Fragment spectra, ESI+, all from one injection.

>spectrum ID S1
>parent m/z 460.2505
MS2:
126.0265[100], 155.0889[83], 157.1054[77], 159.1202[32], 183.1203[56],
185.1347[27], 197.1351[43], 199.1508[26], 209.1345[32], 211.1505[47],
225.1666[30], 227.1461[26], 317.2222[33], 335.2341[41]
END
Ion formula probably C26H38NO4S+. Possibly formed in the source. Confidence 0.88. Elutes at 3.6 min.
Peaks:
  m/z 155.0889 C9H15S+
  m/z 157.1054 C9H17S+
  m/z 159.1202 C9H19S+
  m/z 183.1203 C11H19S+
  m/z 185.1347 C11H21S+
  m/z 197.1351 C12H21S+
  m/z 199.1508 C12H23S+
  m/z 209.1345 C13H21S+
  m/z 211.1505 C13H23S+
  m/z 225.1666 C14H25S+
  m/z 227.1461 C13H23OS+
  m/z 335.2341 C24H31O+

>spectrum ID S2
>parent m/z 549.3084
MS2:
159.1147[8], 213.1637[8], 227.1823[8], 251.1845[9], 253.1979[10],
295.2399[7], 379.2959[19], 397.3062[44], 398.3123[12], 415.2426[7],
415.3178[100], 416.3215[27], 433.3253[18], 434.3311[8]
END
The ion is C27H49O9S+. A better scan would help confirm this. Some main peaks are unassigned, so the spectrum may be mixed. Elutes at 4.5 min.

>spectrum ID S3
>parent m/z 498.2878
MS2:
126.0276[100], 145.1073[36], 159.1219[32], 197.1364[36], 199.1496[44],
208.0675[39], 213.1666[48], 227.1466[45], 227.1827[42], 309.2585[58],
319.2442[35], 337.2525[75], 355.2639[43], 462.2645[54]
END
The ion is C26H44NO6S+. Confidence 0.94. Elutes at 4.5 min.
Peaks:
  m/z 197.1364 C12H21S+
  m/z 213.1666 C13H25S+
  m/z 227.1466 C13H23OS+
  m/z 227.1827 C14H27S+
  m/z 462.2645 C26H40NO4S+

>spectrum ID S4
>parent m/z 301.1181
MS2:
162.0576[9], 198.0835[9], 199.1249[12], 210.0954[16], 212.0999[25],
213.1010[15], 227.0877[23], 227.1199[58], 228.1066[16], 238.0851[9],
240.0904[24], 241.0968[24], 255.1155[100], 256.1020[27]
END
C16H17N2O4+; most likely C16H16N2O4 as [M+H]+. No structure assigned. Elutes at 3.4 min.

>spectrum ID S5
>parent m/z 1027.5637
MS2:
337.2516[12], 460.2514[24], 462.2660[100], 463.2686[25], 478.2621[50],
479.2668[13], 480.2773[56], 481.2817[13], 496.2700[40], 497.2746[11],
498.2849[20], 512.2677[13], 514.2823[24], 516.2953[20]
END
Ion formula probably C52H87N2O14S2+. This ion alone may not settle the call. Confidence 0.62. Elutes at 3.7 min.

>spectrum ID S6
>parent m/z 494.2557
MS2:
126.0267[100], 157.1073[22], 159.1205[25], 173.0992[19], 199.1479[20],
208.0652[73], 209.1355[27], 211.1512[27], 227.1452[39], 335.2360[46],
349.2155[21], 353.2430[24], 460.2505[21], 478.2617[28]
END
Ion formula probably C26H40NO6S+. Confidence 0.74. Elutes at 3.5 min.
Peaks:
  m/z 159.1205 C9H19S+
  m/z 173.0992 C9H17OS+
  m/z 199.1479 C15H19+
  m/z 208.0652 C7H14NO4S+
  m/z 209.1355 C13H21S+
  m/z 211.1512 C13H23S+
  m/z 227.1452 C13H23OS+
  m/z 335.2360 C24H31O+
  m/z 349.2155 C24H29O2+

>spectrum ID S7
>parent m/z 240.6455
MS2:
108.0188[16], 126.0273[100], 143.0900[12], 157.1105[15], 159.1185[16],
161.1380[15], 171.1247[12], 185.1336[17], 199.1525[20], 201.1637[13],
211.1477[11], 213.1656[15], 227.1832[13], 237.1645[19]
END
Formula: undetermined. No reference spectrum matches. Elutes at 4.2 min.

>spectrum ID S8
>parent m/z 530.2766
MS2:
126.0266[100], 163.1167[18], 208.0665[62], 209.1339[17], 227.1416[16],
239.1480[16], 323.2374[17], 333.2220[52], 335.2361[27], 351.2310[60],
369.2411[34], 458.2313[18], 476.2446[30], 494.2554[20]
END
C26H44NO8S+; most likely C26H43NO8S as [M+H]+. No structure assigned. Confidence 0.94. Elutes at 3.3 min.
Peaks:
  m/z 227.1416 C16H19O+
  m/z 335.2361 C24H31O+
  m/z 351.2310 C24H31O2+
  m/z 369.2411 C24H33O3+
  m/z 476.2446 C26H38NO5S+
  m/z 494.2554 C26H40NO6S+
Possible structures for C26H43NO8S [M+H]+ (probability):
  0.10 CC(C=CC(=O)NCCS(=O)(=O)O)C1CCC2C3C(O)C(O)C4CC(O)CCC4(C)C3CC(O)C12C
  0.90 not listed

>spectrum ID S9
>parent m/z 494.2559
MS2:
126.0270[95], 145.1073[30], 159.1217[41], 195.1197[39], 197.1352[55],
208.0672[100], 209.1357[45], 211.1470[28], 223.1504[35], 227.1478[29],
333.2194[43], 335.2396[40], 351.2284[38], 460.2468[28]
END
The ion is C26H40NO6S+. Class: Steroids and steroid derivatives. Confidence 0.96. Elutes at 3.3 min.
Peaks:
  m/z 195.1197 C12H19S+
  m/z 197.1352 C12H21S+
  m/z 209.1357 C13H21S+
  m/z 211.1470 C16H19+
  m/z 223.1504 C14H23S+
  m/z 227.1478 C13H23OS+
  m/z 333.2194 C24H29O+
  m/z 351.2284 C24H31O2+

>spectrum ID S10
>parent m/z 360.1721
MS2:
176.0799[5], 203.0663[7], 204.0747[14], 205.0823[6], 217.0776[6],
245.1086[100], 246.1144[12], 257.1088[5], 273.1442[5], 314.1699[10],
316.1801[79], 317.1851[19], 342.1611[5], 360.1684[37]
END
Tentatively Enrofloxacin, CCN1CCN(c2cc3c(cc2F)c(=O)c(C(=O)O)cn3C2CC2)CC1 (C19H22FN3O3, [M+H]+). Confidence 0.57. Elutes at 3.3 min.
Peaks:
  m/z 204.0747 C10H10N3O2+
  m/z 217.0776 C12H10FN2O+
  m/z 316.1801 C18H23FN3O+
  m/z 342.1611 C19H21FN3O2+
  m/z 360.1684 C19H23FN3O3+ (precursor)
Possible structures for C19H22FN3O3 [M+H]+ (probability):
  0.57 Enrofloxacin, CCN1CCN(c2cc3c(cc2F)c(=O)c(C(=O)O)cn3C2CC2)CC1
  0.22 Grepafloxacin, Cc1c(F)c(N2CCNC(C)C2)cc2c1c(=O)c(C(=O)O)cn2C1CC1
  0.04 CCN1CCN(c2cc3c(c(C(=O)O)c2F)c(=O)ccn3C2CC2)CC1
  0.17 not listed

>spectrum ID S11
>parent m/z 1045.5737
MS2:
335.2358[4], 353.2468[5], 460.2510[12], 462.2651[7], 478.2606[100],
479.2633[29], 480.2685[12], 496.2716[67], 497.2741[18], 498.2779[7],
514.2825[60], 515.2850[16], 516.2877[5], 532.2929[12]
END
Ion formula probably C52H89N2O15S2+. This ion alone may not settle the call. Confidence 0.51. Elutes at 3.9 min.

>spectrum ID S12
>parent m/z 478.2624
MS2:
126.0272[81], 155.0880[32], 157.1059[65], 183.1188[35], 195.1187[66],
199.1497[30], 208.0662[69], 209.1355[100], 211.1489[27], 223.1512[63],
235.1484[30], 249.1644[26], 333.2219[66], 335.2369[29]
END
C26H40NO5S+; most likely C26H43NO7S as [M+H-2H2O]+. No structure assigned. Class: Steroids and steroid derivatives. A better scan would help confirm this. Confidence 0.76. Elutes at 3.5 min.
Peaks:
  m/z 155.0880 C9H15S+
  m/z 183.1188 C11H19S+
  m/z 195.1187 C12H19S+
  m/z 199.1497 C12H23S+
  m/z 209.1355 C13H21S+
  m/z 211.1489 C16H19+
  m/z 223.1512 C14H23S+
  m/z 235.1484 C18H19+
  m/z 249.1644 C19H21+

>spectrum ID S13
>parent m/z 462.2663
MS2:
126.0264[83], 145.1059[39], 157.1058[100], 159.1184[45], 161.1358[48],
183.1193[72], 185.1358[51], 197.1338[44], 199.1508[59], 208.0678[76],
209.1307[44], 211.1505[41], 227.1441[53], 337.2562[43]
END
Ion formula probably C26H40NO4S+. Possibly formed in the source. Confidence 0.54. Elutes at 3.8 min.
Peaks:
  m/z 161.1358 C9H21S+
  m/z 183.1193 C11H19S+
  m/z 185.1358 C11H21S+
  m/z 199.1508 C12H23S+
  m/z 209.1307 C16H17+
  m/z 211.1505 C13H23S+
  m/z 337.2562 C21H37OS+

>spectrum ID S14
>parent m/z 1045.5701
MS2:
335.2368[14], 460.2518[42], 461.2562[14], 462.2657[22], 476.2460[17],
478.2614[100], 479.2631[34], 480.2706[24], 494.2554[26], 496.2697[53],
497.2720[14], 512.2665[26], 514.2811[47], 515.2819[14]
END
Ion formula probably C52H89N2O15S2+. This ion alone may not settle the call. Confidence 0.66. Elutes at 3.7 min.

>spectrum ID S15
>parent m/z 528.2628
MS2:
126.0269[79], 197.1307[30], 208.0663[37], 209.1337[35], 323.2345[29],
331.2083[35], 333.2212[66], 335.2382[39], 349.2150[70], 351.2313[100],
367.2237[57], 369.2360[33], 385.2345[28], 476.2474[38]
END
Ion formula probably C26H42NO8S+. A better scan would help confirm this. Confidence 0.87. Elutes at 3.7 min.
Peaks:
  m/z 197.1307 C15H17+
  m/z 323.2345 C23H31O+
  m/z 349.2150 C24H29O2+
  m/z 351.2313 C24H31O2+
  m/z 367.2237 C24H31O3+
  m/z 385.2345 C24H33O4+

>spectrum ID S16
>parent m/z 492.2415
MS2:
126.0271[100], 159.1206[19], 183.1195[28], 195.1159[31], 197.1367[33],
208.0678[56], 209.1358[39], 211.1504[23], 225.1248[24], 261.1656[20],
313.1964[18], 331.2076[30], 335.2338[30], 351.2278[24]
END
Ion formula probably C26H38NO6S+. Confidence 0.77. Elutes at 3.2 min.
Peaks:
  m/z 159.1206 C9H19S+
  m/z 183.1195 C11H19S+
  m/z 195.1159 C15H15+
  m/z 197.1367 C12H21S+
  m/z 209.1358 C13H21S+
  m/z 211.1504 C13H23S+
  m/z 335.2338 C24H31O+

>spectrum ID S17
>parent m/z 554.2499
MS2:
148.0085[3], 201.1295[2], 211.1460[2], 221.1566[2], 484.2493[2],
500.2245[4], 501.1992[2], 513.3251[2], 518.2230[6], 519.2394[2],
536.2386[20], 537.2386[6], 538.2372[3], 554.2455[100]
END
Ion formula probably C29H36N3O8+. A better scan would help confirm this. Confidence 0.75. Elutes at 4.3 min.
Peaks:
  m/z 211.1460 C16H19+
  m/z 500.2245 C27H34NO8+
  m/z 501.1992 C29H29N2O6+
  m/z 518.2230 C29H32N3O6+
  m/z 536.2386 C29H34N3O7+
  m/z 554.2455 C29H36N3O8+ (precursor)

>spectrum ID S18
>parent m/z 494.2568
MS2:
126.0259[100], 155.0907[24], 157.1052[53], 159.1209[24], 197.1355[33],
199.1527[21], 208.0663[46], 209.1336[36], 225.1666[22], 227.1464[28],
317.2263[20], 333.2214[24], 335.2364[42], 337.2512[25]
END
Ion formula probably C26H40NO6S+. Class: Steroids and steroid derivatives. A better scan would help confirm this. Confidence 0.73. Elutes at 3.4 min.
Peaks:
  m/z 157.1052 C9H17S+
  m/z 159.1209 C9H19S+
  m/z 197.1355 C12H21S+
  m/z 199.1527 C12H23S+
  m/z 225.1666 C14H25S+
  m/z 227.1464 C13H23OS+
  m/z 335.2364 C24H31O+
  m/z 337.2512 C24H33O+

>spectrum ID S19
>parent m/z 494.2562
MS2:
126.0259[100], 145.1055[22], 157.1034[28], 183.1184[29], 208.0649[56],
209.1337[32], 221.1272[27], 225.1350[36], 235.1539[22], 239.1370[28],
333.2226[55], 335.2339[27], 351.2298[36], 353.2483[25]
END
Ion formula probably C26H40NO6S+. Confidence 0.85. Elutes at 3.1 min.
Peaks:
  m/z 145.1055 C8H17S+
  m/z 157.1034 C9H17S+
  m/z 183.1184 C11H19S+
  m/z 208.0649 C7H14NO4S+
  m/z 235.1539 C11H23O5+
  m/z 335.2339 C24H31O+
  m/z 351.2298 C24H31O2+

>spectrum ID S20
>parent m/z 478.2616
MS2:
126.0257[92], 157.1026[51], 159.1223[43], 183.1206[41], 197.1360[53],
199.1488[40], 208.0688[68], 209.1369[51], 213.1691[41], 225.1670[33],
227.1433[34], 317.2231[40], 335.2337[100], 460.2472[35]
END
C26H40NO5S+; most likely C26H43NO7S as [M+H-2H2O]+. No structure assigned. Confidence 0.72. Elutes at 3.5 min.
Peaks:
  m/z 183.1206 C11H19S+
  m/z 197.1360 C12H21S+
  m/z 199.1488 C15H19+
  m/z 225.1670 C14H25S+
  m/z 227.1433 C16H19O+
  m/z 317.2231 C24H29+
  m/z 335.2337 C24H31O+
  m/z 460.2472 C26H38NO4S+

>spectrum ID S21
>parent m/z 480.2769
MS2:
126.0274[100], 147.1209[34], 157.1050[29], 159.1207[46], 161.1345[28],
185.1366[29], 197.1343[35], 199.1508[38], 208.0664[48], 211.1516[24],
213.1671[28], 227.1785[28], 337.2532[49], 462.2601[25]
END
The ion is C26H42NO5S+. Confidence 0.94. Elutes at 3.8 min.
Peaks:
  m/z 147.1209 C8H19S+
  m/z 157.1050 C9H17S+
  m/z 159.1207 C9H19S+
  m/z 161.1345 C9H21S+
  m/z 185.1366 C11H21S+
  m/z 197.1343 C12H21S+
  m/z 199.1508 C12H23S+
  m/z 211.1516 C13H23S+
  m/z 213.1671 C13H25S+
  m/z 227.1785 C17H23+

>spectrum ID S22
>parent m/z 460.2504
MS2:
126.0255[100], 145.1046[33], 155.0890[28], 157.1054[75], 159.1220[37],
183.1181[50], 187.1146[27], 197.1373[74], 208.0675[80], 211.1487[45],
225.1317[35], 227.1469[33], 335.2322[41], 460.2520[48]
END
Ion formula probably C26H38NO4S+. Possibly formed in the source. Confidence 0.70. Elutes at 3.4 min.
Peaks:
  m/z 145.1046 C8H17S+
  m/z 155.0890 C9H15S+
  m/z 157.1054 C9H17S+
  m/z 183.1181 C14H15+
  m/z 187.1146 C10H19OS+
  m/z 197.1373 C12H21S+
  m/z 211.1487 C16H19+
  m/z 225.1317 C13H21OS+
  m/z 227.1469 C13H23OS+
  m/z 460.2520 C26H38NO4S+ (precursor)

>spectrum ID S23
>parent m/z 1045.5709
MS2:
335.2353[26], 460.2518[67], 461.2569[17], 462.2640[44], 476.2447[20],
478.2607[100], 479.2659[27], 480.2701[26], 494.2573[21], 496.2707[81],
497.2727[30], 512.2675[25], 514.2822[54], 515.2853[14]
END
Ion formula probably C52H89N2O15S2+. This ion alone may not settle the call. Confidence 0.82. Elutes at 3.6 min.

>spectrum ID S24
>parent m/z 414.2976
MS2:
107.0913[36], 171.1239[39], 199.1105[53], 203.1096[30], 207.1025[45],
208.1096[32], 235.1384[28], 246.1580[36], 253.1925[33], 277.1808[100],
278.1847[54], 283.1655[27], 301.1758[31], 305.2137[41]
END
Formula: undetermined. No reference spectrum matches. Elutes at 5.1 min.

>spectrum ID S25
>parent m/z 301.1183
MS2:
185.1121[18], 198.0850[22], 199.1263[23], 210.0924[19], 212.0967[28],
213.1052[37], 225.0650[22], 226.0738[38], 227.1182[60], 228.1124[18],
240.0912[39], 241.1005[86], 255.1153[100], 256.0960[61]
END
The ion is C16H17N2O4+. A better scan would help confirm this. Elutes at 3.3 min.

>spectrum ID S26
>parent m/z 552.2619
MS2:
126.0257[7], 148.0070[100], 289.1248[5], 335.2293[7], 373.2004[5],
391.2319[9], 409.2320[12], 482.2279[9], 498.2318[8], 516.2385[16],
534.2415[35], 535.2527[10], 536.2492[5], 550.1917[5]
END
Ion formula probably C26H43NNaO8S+. Confidence 0.71. Elutes at 3.1 min.
Peaks:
  m/z 148.0070 C4H6NO3S+

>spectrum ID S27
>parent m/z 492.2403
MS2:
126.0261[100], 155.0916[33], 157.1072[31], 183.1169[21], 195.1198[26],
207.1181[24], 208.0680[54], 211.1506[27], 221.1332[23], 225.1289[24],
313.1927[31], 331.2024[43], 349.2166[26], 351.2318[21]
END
Ion formula probably C26H38NO6S+. This ion alone may not settle the call. Confidence 0.87. Elutes at 3.2 min.
Peaks:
  m/z 183.1169 C14H15+
  m/z 195.1198 C12H19S+
  m/z 211.1506 C13H23S+
  m/z 221.1332 C17H17+
  m/z 313.1927 C24H25+
  m/z 331.2024 C24H27O+

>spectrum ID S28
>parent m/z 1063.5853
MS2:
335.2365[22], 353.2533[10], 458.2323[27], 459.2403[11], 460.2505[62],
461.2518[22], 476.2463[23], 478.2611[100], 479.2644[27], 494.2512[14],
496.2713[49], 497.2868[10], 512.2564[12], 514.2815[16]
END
The ion is C52H91N2O16S2+. A better scan would help confirm this. Confidence 0.92. Elutes at 3.1 min.

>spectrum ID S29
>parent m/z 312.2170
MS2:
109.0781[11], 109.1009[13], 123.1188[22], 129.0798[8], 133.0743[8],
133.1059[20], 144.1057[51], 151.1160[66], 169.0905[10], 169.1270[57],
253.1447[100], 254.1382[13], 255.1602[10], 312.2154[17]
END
The ion is C17H30NO4+. A better scan would help confirm this. Some main peaks are unassigned, so the spectrum may be mixed. Elutes at 4.3 min.

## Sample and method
Source given for the study: animalia
Instrument: maXis
Preparation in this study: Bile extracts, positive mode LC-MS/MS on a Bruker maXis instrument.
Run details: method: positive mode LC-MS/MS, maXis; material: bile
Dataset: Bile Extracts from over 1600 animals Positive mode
